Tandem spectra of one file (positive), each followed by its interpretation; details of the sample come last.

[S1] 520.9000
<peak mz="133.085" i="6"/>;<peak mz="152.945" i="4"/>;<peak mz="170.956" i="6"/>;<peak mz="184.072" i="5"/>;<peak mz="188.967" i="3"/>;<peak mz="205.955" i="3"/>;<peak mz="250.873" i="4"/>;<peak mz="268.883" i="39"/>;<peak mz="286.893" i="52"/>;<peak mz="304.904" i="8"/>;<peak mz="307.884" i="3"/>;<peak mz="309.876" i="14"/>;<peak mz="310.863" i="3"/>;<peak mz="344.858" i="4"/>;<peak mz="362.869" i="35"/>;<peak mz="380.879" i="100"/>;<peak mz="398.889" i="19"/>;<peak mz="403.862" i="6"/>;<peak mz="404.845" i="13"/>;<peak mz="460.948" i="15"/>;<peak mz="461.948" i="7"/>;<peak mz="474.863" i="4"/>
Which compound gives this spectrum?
Reads as inorganic or metal-containing ion. Retention time: 5.9 min.

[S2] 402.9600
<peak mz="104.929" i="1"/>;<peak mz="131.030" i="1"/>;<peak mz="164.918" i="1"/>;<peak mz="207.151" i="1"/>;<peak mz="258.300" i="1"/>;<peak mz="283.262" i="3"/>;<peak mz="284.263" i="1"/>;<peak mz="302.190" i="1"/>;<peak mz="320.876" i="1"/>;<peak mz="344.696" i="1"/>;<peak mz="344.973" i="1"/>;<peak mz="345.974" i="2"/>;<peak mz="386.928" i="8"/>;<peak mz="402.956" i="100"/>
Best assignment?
Reads as inorganic or metal-containing ion. Retention time: 4.9 min.

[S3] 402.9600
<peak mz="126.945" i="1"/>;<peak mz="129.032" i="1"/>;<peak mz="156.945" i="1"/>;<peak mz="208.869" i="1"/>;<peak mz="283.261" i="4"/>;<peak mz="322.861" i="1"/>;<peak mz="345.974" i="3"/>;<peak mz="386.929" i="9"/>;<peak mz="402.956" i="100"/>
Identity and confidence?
Reads as inorganic or metal-containing ion. Retention time: 4.0 min.

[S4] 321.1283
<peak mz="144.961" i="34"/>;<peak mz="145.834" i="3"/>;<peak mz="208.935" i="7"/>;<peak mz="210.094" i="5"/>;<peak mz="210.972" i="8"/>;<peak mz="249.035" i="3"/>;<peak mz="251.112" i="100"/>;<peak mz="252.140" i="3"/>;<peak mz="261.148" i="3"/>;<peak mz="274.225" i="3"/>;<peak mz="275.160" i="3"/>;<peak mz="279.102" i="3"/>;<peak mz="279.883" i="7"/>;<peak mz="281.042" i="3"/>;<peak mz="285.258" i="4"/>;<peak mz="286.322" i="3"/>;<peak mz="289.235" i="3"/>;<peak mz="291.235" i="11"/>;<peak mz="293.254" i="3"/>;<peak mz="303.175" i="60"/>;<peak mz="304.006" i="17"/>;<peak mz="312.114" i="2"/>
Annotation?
Best ion formula, uncertain: C15H22NaO6+. A better scan would help confirm this. Much of the strong signal is not assigned to this ion. Retention time: 5.1 min.

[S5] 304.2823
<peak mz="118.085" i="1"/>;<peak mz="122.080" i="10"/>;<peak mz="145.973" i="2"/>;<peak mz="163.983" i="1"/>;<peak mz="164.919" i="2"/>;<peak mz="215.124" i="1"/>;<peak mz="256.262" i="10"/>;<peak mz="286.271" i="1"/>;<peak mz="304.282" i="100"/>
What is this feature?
Tentatively N,N-bis(2-hydroxyethyl)tridecan-1-amine oxide, CCCCCCCCCCCCC[N+]([O-])(CCO)CCO or a related isomer (C17H37NO3, [M+H]+). Class: Organonitrogen compounds. Retention time: 4.7 min.
Ranked candidates for C17H37NO3 [M+H]+: N,N-bis(2-hydroxyethyl)tridecan-1-amine oxide, CCCCCCCCCCCCC[N+]([O-])(CCO)CCO, p=0.38; not listed, p=0.62
Peaks: 118.085 C5H12NO2+; 122.080 C4H12NO3+; 256.262 C16H34NO+ (loss of CH4O2); 286.271 C17H36NO2+ (loss of H2O); 304.282 C17H38NO3+ (precursor)

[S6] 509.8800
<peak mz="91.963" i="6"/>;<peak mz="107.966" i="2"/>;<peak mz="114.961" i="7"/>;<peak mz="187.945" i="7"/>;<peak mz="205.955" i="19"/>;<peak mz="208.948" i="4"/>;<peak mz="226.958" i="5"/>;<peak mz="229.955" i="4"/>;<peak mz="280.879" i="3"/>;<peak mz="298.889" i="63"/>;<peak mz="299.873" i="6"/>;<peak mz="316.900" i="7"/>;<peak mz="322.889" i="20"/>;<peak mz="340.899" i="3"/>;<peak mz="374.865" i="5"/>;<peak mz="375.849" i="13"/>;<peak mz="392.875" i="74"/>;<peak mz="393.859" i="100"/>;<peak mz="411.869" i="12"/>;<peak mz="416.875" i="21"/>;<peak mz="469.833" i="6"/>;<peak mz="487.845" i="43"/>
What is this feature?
Reads as inorganic or metal-containing ion. Retention time: 5.8 min.

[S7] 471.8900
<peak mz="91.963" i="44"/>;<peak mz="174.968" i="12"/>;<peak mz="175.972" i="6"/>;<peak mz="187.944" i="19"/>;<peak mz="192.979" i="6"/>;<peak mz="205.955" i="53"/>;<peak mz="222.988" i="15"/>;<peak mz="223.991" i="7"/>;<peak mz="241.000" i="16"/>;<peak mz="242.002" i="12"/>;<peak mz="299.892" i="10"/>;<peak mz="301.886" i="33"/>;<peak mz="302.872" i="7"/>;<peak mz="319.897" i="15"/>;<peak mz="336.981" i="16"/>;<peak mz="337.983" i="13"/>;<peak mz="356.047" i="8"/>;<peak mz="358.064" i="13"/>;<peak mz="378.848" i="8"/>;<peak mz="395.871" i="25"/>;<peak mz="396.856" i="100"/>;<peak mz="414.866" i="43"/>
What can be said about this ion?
Reads as inorganic or metal-containing ion. Retention time: 5.4 min.

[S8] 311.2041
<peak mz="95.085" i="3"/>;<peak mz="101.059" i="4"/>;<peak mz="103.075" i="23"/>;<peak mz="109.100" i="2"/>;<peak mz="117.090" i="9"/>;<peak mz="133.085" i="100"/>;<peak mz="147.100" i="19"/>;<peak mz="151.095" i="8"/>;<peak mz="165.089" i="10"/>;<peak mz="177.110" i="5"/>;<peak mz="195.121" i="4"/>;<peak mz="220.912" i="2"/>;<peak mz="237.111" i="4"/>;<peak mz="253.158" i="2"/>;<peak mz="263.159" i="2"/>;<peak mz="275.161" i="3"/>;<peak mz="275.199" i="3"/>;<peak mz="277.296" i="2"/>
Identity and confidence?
C14H31O7+; most likely C14H30O7 as [M+H]+. No structure assigned. Class: Organooxygen compounds. Retention time: 4.5 min.
Ranked candidates for C14H30O7 [M+H]+: COCCOCCOCCOCCOCCOCCOC, p=0.24; OCCCOCCOCCOCCOCCOCCCO, p=0.06; CC(O)COC(C)COCCOCCOCCOCCO (in silico), p=0.03; CC(O)COCCOCCOCCOCCOCC(C)O (in silico), p=0.03; not listed, p=0.64
Peaks: 101.059 C5H9O2+; 103.075 C5H11O2+; 117.090 C6H13O2+; 133.085 C6H13O3+; 147.100 C7H15O3+; 151.095 C6H15O4+; 165.089 C10H13O2+; 177.110 C8H17O4+; 195.121 C8H19O5+

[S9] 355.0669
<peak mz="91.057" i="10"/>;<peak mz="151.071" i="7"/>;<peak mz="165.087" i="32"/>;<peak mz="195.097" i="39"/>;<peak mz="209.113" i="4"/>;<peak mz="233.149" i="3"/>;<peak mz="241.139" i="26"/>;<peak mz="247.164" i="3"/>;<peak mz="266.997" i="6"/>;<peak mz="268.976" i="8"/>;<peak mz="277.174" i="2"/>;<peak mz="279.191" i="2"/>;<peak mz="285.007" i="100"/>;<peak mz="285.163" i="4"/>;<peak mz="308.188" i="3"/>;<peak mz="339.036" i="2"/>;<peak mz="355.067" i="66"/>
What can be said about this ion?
Reads as siloxane background ion. Retention time: 5.7 min.

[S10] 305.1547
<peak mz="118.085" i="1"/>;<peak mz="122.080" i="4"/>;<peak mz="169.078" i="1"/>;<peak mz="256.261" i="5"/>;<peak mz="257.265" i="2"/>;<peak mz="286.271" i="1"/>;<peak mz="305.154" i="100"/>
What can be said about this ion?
Best ion formula, uncertain: C12H26NaO7+. This ion alone may not settle the call. Retention time: 4.2 min.

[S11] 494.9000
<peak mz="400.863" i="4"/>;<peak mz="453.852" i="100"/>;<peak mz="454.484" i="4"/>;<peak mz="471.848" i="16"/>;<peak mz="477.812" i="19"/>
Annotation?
Reads as inorganic or metal-containing ion. A better scan would help confirm this. Retention time: 5.2 min.

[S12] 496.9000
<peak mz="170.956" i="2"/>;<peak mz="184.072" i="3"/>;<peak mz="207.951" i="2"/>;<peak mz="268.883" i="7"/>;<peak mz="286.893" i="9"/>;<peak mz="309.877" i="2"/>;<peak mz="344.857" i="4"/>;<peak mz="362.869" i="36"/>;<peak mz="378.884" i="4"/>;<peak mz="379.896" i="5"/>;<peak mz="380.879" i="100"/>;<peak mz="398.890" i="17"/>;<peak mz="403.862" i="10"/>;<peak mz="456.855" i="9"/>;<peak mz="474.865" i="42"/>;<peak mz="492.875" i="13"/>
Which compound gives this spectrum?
Reads as inorganic or metal-containing ion. Retention time: 5.4 min.

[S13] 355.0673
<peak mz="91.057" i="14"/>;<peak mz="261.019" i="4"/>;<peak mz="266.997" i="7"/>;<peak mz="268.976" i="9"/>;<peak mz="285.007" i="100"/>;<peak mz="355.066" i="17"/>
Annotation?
Reads as siloxane background ion. Retention time: 4.4 min.

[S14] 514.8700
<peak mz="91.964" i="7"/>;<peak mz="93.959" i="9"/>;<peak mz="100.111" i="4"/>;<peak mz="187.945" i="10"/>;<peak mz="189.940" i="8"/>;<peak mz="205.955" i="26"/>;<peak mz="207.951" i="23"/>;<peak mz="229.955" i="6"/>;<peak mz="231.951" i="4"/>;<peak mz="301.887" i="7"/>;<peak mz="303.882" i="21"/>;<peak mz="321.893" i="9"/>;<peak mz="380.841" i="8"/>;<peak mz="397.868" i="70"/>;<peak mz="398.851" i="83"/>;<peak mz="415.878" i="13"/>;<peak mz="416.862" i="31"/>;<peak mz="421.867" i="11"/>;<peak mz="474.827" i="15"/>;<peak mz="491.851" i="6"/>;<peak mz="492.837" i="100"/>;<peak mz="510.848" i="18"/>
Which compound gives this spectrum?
Reads as inorganic or metal-containing ion. Retention time: 5.8 min.

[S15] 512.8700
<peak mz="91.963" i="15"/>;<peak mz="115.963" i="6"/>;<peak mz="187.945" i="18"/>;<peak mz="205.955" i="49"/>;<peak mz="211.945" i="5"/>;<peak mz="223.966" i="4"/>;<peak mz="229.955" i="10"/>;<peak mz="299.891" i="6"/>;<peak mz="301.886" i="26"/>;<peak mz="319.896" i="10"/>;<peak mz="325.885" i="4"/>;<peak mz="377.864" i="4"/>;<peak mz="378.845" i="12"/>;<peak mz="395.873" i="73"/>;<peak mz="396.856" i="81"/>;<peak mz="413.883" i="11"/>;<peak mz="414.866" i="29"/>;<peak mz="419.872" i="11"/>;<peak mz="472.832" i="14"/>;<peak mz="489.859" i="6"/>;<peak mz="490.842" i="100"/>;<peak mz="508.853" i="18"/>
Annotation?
Reads as inorganic or metal-containing ion. Retention time: 5.5 min.

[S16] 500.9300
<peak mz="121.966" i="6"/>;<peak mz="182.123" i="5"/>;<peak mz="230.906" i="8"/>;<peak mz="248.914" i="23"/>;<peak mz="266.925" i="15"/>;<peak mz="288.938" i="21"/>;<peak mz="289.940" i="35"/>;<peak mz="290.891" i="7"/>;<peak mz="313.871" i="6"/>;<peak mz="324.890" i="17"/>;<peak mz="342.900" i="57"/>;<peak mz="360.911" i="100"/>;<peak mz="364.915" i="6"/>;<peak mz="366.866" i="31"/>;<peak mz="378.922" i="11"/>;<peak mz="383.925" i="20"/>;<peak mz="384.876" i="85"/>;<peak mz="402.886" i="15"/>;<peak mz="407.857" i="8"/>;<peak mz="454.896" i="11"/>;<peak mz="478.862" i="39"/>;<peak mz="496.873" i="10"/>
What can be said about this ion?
Reads as inorganic or metal-containing ion. Retention time: 5.3 min.

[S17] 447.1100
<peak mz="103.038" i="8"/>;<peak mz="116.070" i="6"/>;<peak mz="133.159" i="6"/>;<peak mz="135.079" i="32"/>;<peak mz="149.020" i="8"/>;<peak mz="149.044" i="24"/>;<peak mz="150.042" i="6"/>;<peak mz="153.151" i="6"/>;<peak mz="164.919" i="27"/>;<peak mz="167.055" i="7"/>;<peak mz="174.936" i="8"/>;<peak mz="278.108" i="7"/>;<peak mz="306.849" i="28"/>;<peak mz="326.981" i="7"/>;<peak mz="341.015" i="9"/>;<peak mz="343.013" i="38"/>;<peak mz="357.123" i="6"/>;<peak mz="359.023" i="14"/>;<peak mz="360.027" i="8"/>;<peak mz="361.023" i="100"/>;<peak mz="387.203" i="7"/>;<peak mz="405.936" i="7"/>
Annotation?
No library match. No confident formula. Low-mass fragments fit 167.055 C6H7N4O2+, 149.044 C5H9O5+, 135.079 C9H11O+, 116.070 C5H10NO2+, 103.038 C4H7O3+. Retention time: 4.8 min.

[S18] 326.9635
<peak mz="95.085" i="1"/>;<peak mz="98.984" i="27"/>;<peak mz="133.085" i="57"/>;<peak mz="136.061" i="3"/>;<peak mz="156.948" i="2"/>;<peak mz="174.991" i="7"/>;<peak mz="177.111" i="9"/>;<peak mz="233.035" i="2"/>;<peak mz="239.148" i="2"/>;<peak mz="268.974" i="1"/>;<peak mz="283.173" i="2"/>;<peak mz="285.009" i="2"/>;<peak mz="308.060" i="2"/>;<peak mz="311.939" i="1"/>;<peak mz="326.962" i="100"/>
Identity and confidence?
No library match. No confident formula. Retention time: 4.2 min.

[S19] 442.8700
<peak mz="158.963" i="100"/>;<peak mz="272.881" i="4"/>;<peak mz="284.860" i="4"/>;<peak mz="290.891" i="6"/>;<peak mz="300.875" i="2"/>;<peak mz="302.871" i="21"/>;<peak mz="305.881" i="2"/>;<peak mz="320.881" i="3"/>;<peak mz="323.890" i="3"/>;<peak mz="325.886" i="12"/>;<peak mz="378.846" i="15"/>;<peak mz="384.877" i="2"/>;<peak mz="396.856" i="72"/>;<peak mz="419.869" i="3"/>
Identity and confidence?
Reads as inorganic or metal-containing ion. Retention time: 5.9 min.

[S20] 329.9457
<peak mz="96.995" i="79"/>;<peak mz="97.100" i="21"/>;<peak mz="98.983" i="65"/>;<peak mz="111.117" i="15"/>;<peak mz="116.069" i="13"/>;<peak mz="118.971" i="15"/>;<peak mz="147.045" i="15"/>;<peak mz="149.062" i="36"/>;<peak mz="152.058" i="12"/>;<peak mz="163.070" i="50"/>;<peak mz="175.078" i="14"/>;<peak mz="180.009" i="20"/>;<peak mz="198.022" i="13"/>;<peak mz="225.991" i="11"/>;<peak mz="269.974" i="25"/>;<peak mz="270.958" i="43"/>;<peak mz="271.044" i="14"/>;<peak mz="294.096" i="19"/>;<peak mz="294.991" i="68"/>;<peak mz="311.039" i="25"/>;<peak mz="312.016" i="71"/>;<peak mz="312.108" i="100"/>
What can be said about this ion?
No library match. No confident formula. Low-mass fragments fit 116.069 C5H10NO2+, 97.100 C7H13+. Retention time: 5.7 min.

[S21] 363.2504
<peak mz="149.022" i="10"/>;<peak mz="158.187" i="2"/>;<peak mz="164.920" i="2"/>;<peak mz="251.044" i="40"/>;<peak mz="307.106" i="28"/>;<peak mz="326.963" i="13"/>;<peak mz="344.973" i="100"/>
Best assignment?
Best ion formula, uncertain: C22H35O4+. Much of the strong signal is not assigned to this ion. Retention time: 4.7 min.

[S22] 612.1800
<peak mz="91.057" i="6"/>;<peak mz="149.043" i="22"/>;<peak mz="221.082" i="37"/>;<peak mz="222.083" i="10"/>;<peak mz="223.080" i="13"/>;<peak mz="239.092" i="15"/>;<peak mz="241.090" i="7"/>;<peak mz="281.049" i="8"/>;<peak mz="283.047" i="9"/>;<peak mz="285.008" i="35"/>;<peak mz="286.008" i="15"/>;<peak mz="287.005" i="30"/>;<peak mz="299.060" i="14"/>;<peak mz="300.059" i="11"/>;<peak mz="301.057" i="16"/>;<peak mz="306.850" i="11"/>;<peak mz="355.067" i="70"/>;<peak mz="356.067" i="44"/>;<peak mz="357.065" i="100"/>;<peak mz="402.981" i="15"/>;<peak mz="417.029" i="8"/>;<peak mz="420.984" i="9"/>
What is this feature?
Reads as siloxane background ion. Retention time: 4.9 min.

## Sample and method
Species: Homo sapiens
MS platform: LTQ Orbitrap Velos
Preparation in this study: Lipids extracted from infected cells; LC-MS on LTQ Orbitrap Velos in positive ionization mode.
Treatment: mock infection
Method: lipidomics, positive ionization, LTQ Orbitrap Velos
Material: cells
Time: 60 h post-infection
Dose: MOI 5
Strain: 2B4
Project: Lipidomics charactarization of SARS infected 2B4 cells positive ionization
